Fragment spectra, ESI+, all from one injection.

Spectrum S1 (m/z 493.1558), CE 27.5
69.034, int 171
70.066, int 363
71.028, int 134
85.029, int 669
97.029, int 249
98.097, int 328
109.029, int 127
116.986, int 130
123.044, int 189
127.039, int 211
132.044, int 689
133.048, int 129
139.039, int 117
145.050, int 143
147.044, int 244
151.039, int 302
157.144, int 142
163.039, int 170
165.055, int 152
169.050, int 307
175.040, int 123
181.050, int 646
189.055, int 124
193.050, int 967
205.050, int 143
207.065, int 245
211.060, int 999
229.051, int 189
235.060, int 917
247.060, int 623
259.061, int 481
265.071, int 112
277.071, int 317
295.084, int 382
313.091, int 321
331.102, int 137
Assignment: Precursor loses C6H10O5 to 331.102, C12H20O10 to 169.050. Small ions: 139.039 C7H7O3+, 127.039 C6H7O3+, 123.044 C7H7O2+, 109.029 C6H5O2+, 98.097 C6H12N+, 97.029 C5H5O2+, 85.029 C4H5O2+.

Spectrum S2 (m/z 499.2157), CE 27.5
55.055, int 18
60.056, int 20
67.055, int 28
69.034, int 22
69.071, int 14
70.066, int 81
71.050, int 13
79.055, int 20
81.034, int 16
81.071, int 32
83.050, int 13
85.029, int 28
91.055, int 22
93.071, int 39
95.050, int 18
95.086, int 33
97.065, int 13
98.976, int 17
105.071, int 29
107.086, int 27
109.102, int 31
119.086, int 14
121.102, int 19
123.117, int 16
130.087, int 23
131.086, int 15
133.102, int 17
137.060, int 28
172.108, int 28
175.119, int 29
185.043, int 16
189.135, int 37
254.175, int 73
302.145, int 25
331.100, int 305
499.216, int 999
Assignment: Small ions: 172.108 C7H14N3O2+, 133.102 C10H13+, 130.087 C6H12NO2+, 123.117 C9H15+, 121.102 C9H13+, 109.102 C8H13+, 107.086 C8H11+, 105.071 C8H9+, 95.086 C7H11+, 95.050 C6H7O+, 93.071 C7H9+, 91.055 C7H7+, 85.029 C4H5O2+, 81.071 C6H9+, 79.055 C6H7+, 69.034 C4H5O+.

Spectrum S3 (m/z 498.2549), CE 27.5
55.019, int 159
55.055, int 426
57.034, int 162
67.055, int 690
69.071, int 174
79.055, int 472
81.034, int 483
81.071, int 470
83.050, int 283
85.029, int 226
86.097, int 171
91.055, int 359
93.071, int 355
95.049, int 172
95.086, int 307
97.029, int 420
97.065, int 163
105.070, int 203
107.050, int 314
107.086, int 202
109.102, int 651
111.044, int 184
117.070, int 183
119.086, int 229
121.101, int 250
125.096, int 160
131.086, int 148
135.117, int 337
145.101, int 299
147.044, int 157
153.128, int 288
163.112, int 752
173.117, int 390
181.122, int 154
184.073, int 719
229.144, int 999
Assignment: Small ions: 173.117 C9H17O3+, 153.128 C10H17O+, 145.101 C11H13+, 135.117 C10H15+, 131.086 C10H11+, 125.096 C8H13O+, 121.101 C9H13+, 119.086 C9H11+, 117.070 C9H9+, 111.044 C6H7O2+, 109.102 C8H13+, 107.086 C8H11+, 107.050 C7H7O+, 105.070 C8H9+, 97.065 C6H9O+, 97.029 C5H5O2+, 95.086 C7H11+, 95.049 C6H7O+, 93.071 C7H9+, 91.055 C7H7+, 86.097 C5H12N+, 85.029 C4H5O2+, 83.050 C5H7O+, 81.071 C6H9+, 81.034 C5H5O+, 69.071 C5H9+. Often a marker: 91.055 (benzyl or tropylium); isomers are possible.

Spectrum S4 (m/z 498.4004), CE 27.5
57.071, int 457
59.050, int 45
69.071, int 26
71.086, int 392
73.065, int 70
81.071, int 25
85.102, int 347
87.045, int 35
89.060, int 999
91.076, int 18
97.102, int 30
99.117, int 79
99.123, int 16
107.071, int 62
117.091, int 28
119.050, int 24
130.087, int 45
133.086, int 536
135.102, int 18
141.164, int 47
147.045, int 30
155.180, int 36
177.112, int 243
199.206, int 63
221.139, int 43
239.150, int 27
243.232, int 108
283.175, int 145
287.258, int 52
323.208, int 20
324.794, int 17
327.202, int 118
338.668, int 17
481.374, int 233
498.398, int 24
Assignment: [M+NH4]+ of C25H52O8; a weak lead is CCCCCCCCCCCOCCOCCOCCOCCOCCOCCOCCO or something close to it. Class: Organooxygen compounds.
Peaks: 57.071 = C4H9+; 59.050 = C3H7O+; 71.086 = C5H11+; 73.065 = C4H9O+; 85.102 = C6H13+; 89.060 = C4H9O2+; 99.117 = C7H15+; 107.071 = C4H11O3+; 133.086 = C6H13O3+; 141.164 = C10H21+; 177.112 = C8H17O4+; 199.206 = C13H27O+; 221.139 = C10H21O5+; 243.232 = C15H31O2+; 283.175 = C12H27O7+; 327.202 = C14H31O8+; 481.374 = C25H53O8+ loss of NH3; 498.398 = precursor
Structure candidates for C25H52O8 [M+NH4]+, most likely first: 30% CCCCCCCCCCOCC(C)OCCOCCOCCOCCOCCOCCO; 12% CCCCCCCCCCCOCCOCCOCCOCCOCCOCCOCCO; 58% not listed

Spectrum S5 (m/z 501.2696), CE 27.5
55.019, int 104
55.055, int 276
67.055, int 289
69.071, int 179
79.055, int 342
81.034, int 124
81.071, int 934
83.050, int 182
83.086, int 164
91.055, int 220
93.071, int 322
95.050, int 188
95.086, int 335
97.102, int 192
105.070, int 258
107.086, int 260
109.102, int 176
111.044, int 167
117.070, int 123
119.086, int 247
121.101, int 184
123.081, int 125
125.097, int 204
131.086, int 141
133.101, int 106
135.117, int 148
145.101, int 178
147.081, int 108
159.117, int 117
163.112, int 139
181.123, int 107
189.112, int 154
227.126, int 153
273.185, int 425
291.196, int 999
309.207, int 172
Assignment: Ion formula probably C25H41O10+.
Peaks: 55.019 = C3H3O+; 55.055 = C4H7+; 67.055 = C5H7+; 69.071 = C5H9+; 79.055 = C6H7+; 81.034 = C5H5O+; 81.071 = C6H9+; 83.050 = C5H7O+; 83.086 = C6H11+; 91.055 = C7H7+; 93.071 = C7H9+; 95.050 = C6H7O+; 95.086 = C7H11+; 97.102 = C7H13+; 105.070 = C8H9+; 107.086 = C8H11+; 109.102 = C8H13+; 111.044 = C6H7O2+; 117.070 = C9H9+; 119.086 = C9H11+; 121.101 = C9H13+; 123.081 = C8H11O+; 125.097 = C8H13O+; 131.086 = C10H11+; 133.101 = C10H13+; 135.117 = C10H15+; 145.101 = C11H13+; 147.081 = C10H11O+; 159.117 = C12H15+; 163.112 = C11H15O+; 181.123 = C11H17O2+; 189.112 = C9H17O4+; 273.185 = C18H25O2+; 291.196 = C18H27O3+; 309.207 = C18H29O4+

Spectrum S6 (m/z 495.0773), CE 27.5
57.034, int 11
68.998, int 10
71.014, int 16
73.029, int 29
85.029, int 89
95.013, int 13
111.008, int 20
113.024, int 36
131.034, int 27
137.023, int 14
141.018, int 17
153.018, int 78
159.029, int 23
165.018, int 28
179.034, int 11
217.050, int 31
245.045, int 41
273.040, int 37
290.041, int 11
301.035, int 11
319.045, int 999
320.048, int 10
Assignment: [M+H]+ of C21H18O14; a weak lead is Myricetin 3-glucuronide, O=C(O)C1OC(Oc2c(-c3cc(O)c(O)c(O)c3)oc3cc(O)cc(O)c3c2=O)C(O)C(O)C1O or something close to it.
Peaks: 85.029 = C4H5O2+; 153.018 = C7H5O4+; 245.045 = C13H9O5+; 319.045 = C15H11O8+
Structure candidates for C21H18O14 [M+H]+, most likely first: 65% Myricetin 3-glucuronide, O=C(O)C1OC(Oc2c(-c3cc(O)c(O)c(O)c3)oc3cc(O)cc(O)c3c2=O)C(O)C(O)C1O; 35% not listed

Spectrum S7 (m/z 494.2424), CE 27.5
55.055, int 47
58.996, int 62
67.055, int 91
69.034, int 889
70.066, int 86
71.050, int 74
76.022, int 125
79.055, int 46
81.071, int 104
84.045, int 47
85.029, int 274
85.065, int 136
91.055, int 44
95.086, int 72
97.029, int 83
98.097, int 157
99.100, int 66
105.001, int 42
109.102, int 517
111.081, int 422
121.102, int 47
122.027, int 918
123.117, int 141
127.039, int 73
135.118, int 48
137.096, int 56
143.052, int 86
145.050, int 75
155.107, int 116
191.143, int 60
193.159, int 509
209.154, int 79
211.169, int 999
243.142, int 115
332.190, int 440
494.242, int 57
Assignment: Precursor loses C6H10O5 to 332.190. Small ions: 155.107 C9H15O2+, 137.096 C9H13O+, 127.039 C6H7O3+, 123.117 C9H15+, 111.081 C7H11O+, 109.102 C8H13+, 98.097 C6H12N+, 97.029 C5H5O2+, 95.086 C7H11+, 85.065 C5H9O+, 85.029 C4H5O2+, 81.071 C6H9+, 71.050 C4H7O+, 70.066 C4H8N+.

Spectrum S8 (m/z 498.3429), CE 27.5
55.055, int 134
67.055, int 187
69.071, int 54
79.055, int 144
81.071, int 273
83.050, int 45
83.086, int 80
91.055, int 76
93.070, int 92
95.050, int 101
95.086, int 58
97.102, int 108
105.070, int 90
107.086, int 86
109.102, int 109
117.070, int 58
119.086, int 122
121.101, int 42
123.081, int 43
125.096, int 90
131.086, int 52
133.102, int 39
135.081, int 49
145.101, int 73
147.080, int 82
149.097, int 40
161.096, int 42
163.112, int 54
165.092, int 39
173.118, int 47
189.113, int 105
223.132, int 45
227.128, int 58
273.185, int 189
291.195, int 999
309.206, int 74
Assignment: Likely formula C27H44O7 ([M+NH4]+, ion C27H48NO7+).
Peaks: 55.055 = C4H7+; 67.055 = C5H7+; 69.071 = C5H9+; 79.055 = C6H7+; 81.071 = C6H9+; 83.050 = C5H7O+; 83.086 = C6H11+; 91.055 = C7H7+; 93.070 = C7H9+; 95.050 = C6H7O+; 95.086 = C7H11+; 97.102 = C7H13+; 105.070 = C8H9+; 107.086 = C8H11+; 109.102 = C8H13+; 117.070 = C9H9+; 119.086 = C9H11+; 121.101 = C9H13+; 123.081 = C8H11O+; 125.096 = C8H13O+; 131.086 = C10H11+; 135.081 = C9H11O+; 145.101 = C11H13+; 147.080 = C10H11O+; 149.097 = C10H13O+; 161.096 = C11H13O+; 163.112 = C11H15O+; 173.118 = C9H17O3+; 189.113 = C9H17O4+; 227.128 = C12H19O4+; 273.185 = C18H25O2+; 291.195 = C18H27O3+; 309.206 = C18H29O4+

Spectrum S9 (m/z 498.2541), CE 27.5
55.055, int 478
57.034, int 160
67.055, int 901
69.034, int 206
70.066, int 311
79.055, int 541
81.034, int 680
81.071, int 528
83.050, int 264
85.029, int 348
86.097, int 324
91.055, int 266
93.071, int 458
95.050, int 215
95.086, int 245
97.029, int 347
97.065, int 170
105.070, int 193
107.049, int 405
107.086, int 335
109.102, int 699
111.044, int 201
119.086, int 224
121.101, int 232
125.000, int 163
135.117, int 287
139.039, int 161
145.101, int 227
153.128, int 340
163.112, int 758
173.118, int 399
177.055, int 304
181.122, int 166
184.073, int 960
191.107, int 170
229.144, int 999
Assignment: Small ions: 173.118 C9H17O3+, 163.112 C11H15O+, 153.128 C10H17O+, 145.101 C11H13+, 139.039 C7H7O3+, 135.117 C10H15+, 121.101 C9H13+, 119.086 C9H11+, 111.044 C6H7O2+, 109.102 C8H13+, 107.086 C8H11+, 107.049 C7H7O+, 105.070 C8H9+, 97.065 C6H9O+, 97.029 C5H5O2+, 95.086 C7H11+, 95.050 C6H7O+, 91.055 C7H7+, 86.097 C5H12N+, 85.029 C4H5O2+, 83.050 C5H7O+, 81.071 C6H9+, 81.034 C5H5O+, 79.055 C6H7+, 70.066 C4H8N+, 69.034 C4H5O+, 57.034 C3H5O+. Often a marker: 91.055 (benzyl or tropylium), 70.066 (proline immonium); isomers are possible.

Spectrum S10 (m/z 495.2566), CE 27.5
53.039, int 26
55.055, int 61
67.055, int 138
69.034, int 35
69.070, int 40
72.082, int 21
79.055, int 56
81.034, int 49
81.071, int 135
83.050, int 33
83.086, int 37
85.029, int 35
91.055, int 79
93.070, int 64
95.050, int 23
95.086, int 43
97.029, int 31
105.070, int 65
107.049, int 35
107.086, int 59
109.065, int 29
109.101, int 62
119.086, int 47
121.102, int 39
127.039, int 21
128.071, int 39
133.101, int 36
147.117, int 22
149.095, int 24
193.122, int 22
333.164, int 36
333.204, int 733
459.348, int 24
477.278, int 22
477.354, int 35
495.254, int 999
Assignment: Formula candidates: C24H40NaO9+ (81% of fragment height). Precursor loses C6H10O5 to 333.204. Small ions: 128.071 C6H10NO2+, 121.102 C9H13+, 119.086 C9H11+, 109.101 C8H13+, 107.086 C8H11+, 105.070 C8H9+, 95.086 C7H11+, 93.070 C7H9+, 91.055 C7H7+, 83.086 C6H11+, 81.071 C6H9+, 81.034 C5H5O+, 79.055 C6H7+, 69.070 C5H9+.

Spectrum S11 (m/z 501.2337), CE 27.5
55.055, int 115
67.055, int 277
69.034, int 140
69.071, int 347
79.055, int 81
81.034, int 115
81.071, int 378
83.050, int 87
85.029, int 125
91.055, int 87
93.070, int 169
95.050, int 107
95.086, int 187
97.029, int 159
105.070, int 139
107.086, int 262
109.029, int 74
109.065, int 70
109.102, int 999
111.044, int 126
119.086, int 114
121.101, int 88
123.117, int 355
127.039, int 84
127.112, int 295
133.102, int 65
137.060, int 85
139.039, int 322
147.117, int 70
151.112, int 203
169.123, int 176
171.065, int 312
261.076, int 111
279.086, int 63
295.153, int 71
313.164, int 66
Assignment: Ion formula probably C24H37O11+.
Peaks: 55.055 = C4H7+; 67.055 = C5H7+; 69.034 = C4H5O+; 69.071 = C5H9+; 79.055 = C6H7+; 81.034 = C5H5O+; 81.071 = C6H9+; 83.050 = C5H7O+; 85.029 = C4H5O2+; 91.055 = C7H7+; 93.070 = C7H9+; 95.050 = C6H7O+; 95.086 = C7H11+; 97.029 = C5H5O2+; 105.070 = C8H9+; 107.086 = C8H11+; 109.029 = C6H5O2+; 109.065 = C7H9O+; 109.102 = C8H13+; 111.044 = C6H7O2+; 119.086 = C9H11+; 121.101 = C9H13+; 123.117 = C9H15+; 127.039 = C6H7O3+; 127.112 = C8H15O+; 133.102 = C10H13+; 137.060 = C8H9O2+; 139.039 = C7H7O3+; 147.117 = C11H15+; 151.112 = C10H15O+; 169.123 = C10H17O2+; 171.065 = C8H11O4+; 261.076 = C14H13O5+; 279.086 = C14H15O6+

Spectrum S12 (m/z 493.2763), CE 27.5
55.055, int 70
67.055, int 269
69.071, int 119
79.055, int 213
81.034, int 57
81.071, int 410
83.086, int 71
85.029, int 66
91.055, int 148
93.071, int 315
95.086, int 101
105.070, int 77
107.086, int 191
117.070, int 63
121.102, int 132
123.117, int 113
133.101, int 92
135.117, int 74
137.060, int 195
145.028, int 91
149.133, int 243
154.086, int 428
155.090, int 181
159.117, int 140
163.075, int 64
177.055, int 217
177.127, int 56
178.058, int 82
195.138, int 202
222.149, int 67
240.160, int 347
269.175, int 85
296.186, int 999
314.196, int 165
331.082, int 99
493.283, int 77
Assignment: Formula candidates: C22H41N2O10+ (87% of fragment height). Under C22H41N2O10+: fragment formulas: 314.196 C16H28NO5+, 296.186 C16H26NO4+, 269.175 C15H25O4+, 240.160 C13H22NO3+, 222.149 C13H20NO2+, 195.138 C12H19O2+, 177.127 C12H17O+, 177.055 C10H9O3+, 163.075 C10H11O2+, 159.117 C12H15+, 154.086 C8H12NO2+, 149.133 C11H17+, 145.028 C9H5O2+, 137.060 C8H9O2+, 135.117 C10H15+, 133.101 C10H13+, 123.117 C9H15+, 121.102 C9H13+, 117.070 C9H9+, 107.086 C8H11+, 105.070 C8H9+, 95.086 C7H11+, 93.071 C7H9+, 91.055 C7H7+, 85.029 C4H5O2+, 83.086 C6H11+, 81.071 C6H9+, 81.034 C5H5O+, 79.055 C6H7+, 69.071 C5H9+, 67.055 C5H7+, 55.055 C4H7+.

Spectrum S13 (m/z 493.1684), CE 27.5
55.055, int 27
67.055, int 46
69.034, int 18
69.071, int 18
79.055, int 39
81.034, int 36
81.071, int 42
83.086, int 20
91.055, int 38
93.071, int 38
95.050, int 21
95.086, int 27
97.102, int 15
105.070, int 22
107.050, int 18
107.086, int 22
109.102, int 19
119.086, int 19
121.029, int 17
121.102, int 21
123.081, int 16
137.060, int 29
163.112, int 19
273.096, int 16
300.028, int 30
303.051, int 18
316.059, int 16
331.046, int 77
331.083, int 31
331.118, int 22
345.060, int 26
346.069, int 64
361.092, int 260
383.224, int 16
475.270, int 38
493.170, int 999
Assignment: Ion formula probably C22H30NaO11+.

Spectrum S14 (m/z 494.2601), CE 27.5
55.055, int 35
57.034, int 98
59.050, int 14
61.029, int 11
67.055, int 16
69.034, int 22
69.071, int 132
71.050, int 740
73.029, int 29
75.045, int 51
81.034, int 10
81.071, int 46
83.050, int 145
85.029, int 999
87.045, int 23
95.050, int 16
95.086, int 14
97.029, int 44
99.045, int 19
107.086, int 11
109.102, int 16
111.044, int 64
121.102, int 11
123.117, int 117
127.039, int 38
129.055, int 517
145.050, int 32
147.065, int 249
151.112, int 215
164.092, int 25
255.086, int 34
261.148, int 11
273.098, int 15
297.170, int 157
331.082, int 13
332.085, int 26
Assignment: [M+NH4]+ of C22H36O11; a weak lead is CC(C)=CCCC(C)=CC(=O)OC1OC(COC2OC(C)C(O)C(O)C2O)C(O)C(O)C1O or something close to it.
Peaks: 57.034 = C3H5O+; 69.071 = C5H9+; 71.050 = C4H7O+; 75.045 = C3H7O2+; 81.071 = C6H9+; 83.050 = C5H7O+; 85.029 = C4H5O2+; 97.029 = C5H5O2+; 111.044 = C6H7O2+; 123.117 = C9H15+; 129.055 = C6H9O3+; 147.065 = C6H11O4+; 151.112 = C10H15O+; 297.170 = C16H25O5+
Structure candidates for C22H36O11 [M+NH4]+, most likely first: 22% CC(C)=CCCC(C)=CC(=O)OC1OC(COC2OC(C)C(O)C(O)C2O)C(O)C(O)C1O; 78% not listed

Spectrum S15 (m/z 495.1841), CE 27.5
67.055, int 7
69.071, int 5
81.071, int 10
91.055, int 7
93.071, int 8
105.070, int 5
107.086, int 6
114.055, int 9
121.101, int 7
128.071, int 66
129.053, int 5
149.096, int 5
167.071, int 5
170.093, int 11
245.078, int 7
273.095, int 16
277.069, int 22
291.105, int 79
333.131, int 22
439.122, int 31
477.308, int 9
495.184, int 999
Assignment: Ion formula probably C22H32NaO11+.
Peaks: 67.055 = C5H7+; 69.071 = C5H9+; 81.071 = C6H9+; 91.055 = C7H7+; 93.071 = C7H9+; 105.070 = C8H9+; 107.086 = C8H11+; 121.101 = C9H13+; 129.053 = C4H10NaO3+; 149.096 = C10H13O+; 167.071 = C9H11O3+; 273.095 = C10H18NaO7+; 277.069 = C12H14NaO6+; 291.105 = C10H20NaO8+; 333.131 = C16H22NaO6+; 439.122 = C18H24NaO11+ loss of C4H8; 495.184 = precursor

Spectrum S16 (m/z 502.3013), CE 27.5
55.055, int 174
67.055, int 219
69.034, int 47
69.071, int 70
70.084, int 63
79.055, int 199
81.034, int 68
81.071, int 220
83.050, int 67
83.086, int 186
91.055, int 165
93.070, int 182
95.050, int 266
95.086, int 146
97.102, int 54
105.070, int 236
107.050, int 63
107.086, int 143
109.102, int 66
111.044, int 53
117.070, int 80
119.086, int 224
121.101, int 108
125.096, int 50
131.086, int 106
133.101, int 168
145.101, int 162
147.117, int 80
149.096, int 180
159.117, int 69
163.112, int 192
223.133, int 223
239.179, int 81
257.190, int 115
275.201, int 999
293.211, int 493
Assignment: Ion formula probably C25H44NO9+.
Peaks: 55.055 = C4H7+; 67.055 = C5H7+; 69.034 = C4H5O+; 69.071 = C5H9+; 79.055 = C6H7+; 81.034 = C5H5O+; 81.071 = C6H9+; 83.050 = C5H7O+; 83.086 = C6H11+; 91.055 = C7H7+; 93.070 = C7H9+; 95.050 = C6H7O+; 95.086 = C7H11+; 97.102 = C7H13+; 105.070 = C8H9+; 107.050 = C7H7O+; 107.086 = C8H11+; 109.102 = C8H13+; 111.044 = C6H7O2+; 117.070 = C9H9+; 119.086 = C9H11+; 121.101 = C9H13+; 125.096 = C8H13O+; 131.086 = C10H11+; 133.101 = C10H13+; 145.101 = C11H13+; 147.117 = C11H15+; 149.096 = C10H13O+; 159.117 = C12H15+; 163.112 = C11H15O+; 223.133 = C13H19O3+; 239.179 = C18H23+; 257.190 = C18H25O+; 275.201 = C18H27O2+; 293.211 = C18H29O3+

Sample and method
Organism listed for the study: Macadamia ternifolia
Instrument: Q Exactive
Data set: Reference metabolome of Macadamia ternifolia, several tissues, redundant spectra removed
